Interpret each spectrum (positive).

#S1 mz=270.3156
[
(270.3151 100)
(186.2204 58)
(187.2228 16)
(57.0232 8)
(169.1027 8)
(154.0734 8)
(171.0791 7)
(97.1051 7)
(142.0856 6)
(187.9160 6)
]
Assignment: Best ion formula, uncertain: C18H40N+. RT 133 s.

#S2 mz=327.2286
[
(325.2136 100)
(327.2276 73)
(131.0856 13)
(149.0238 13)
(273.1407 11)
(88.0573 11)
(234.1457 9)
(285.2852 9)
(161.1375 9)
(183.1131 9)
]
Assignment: Candidate ion formulas, none certain: C17H31N2O4+ (score 0.16, explains 56%). RT 151 s.

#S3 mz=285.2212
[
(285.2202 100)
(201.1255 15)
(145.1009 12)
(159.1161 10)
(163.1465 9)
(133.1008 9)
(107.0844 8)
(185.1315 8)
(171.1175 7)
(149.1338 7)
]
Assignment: Best ion formula, uncertain: C20H29O+. Estimated probability 0.85. RT 170 s.
Annotated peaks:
- m/z 107.0844 C8H11+
- m/z 133.1008 C10H13+
- m/z 145.1009 C11H13+
- m/z 149.1338 C11H17+
- m/z 159.1161 C12H15+
- m/z 163.1465 C12H19+
- m/z 171.1175 C13H15+
- m/z 185.1315 C14H17+
- m/z 201.1255 C14H17O+
- m/z 285.2202 C20H29O+ precursor

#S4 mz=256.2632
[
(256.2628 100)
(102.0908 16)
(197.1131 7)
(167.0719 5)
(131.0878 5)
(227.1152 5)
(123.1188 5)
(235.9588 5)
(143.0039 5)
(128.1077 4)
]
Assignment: Best ion formula, uncertain: C16H34NO+. A better scan would help confirm this. RT 173 s.

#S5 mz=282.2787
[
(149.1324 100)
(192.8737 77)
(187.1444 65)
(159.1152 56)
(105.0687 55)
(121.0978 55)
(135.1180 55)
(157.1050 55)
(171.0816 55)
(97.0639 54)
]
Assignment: Best ion formula, uncertain: C18H36NO+. Some main peaks are unassigned, so the spectrum may be mixed. RT 177 s.

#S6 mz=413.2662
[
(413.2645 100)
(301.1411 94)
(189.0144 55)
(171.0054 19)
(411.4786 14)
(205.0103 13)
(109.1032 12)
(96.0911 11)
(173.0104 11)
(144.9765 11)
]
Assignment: [M+Na]+ of C24H38O4; a weak lead is Dioctyl Phthalate, CCCCCCCCOC(=O)c1ccccc1C(=O)OCCCCCCCC or something close to it. Estimated probability 0.52. RT 183 s.
Annotated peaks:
- m/z 189.0144 C8H6NaO4+
- m/z 301.1411 C16H22NaO4+
- m/z 413.2645 C24H38NaO4+ precursor
Possible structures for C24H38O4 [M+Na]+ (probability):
- Dioctyl Phthalate, CCCCCCCCOC(=O)c1ccccc1C(=O)OCCCCCCCC 0.32
- Diisooctyl phthalate, CC(C)CCCCCOC(=O)c1ccccc1C(=O)OCCCCCC(C)C 0.24
- CCCCCCC(C)OC(=O)c1ccccc1C(=O)OC(C)CCCCCC 0.06
- bis(2-methylheptyl) benzene-1,2-dicarboxylate, CCCCCC(C)COC(=O)c1ccccc1C(=O)OCC(C)CCCCC 0.03
- something else 0.35

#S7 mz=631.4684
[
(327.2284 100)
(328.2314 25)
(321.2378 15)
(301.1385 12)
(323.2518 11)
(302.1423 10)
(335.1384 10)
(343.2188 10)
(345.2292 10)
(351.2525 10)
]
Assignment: Candidate ion formulas, none certain: C37H63N2O6+ (score 0.09, explains 85%). RT 405 s.

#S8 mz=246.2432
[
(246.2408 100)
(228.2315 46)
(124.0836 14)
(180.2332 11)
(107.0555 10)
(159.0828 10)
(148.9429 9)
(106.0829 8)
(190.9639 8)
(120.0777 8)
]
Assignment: Best ion formula, uncertain: C14H32NO2+. RT 828 s.

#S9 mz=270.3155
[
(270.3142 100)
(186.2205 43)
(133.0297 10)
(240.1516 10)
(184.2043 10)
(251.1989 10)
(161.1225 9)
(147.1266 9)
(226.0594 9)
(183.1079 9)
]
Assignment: Ion formula C18H40N+; adduct and structure open. RT 853 s.

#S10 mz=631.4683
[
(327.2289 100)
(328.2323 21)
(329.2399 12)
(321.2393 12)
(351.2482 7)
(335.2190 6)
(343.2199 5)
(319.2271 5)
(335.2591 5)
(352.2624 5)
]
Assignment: Candidate ion formulas, none certain: C37H63N2O6+ (score 0.08, explains 100%). RT 884 s.

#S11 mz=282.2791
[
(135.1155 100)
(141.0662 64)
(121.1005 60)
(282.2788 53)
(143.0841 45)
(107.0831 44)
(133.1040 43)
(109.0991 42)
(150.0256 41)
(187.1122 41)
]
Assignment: Best ion formula, uncertain: C18H36NO+. Some main peaks are unassigned, so the spectrum may be mixed. RT 896 s.

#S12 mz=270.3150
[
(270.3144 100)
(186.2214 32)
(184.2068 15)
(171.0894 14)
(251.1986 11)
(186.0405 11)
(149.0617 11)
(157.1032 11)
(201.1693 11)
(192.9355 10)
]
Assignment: Best ion formula, uncertain: C18H40N+. RT 1093 s.

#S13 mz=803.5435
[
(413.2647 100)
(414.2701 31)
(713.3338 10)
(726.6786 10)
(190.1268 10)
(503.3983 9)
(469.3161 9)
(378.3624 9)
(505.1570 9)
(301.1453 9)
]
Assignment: Best ion formula, uncertain: C48H76NaO8+. Estimated probability 0.81. RT 1144 s.
Annotated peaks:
- m/z 301.1453 C18H21O4+
- m/z 503.3983 C28H55O7+

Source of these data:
Acquired on: maXis
Run type: blank
Study: Cave Bacteria Metabolic Profiling
Repository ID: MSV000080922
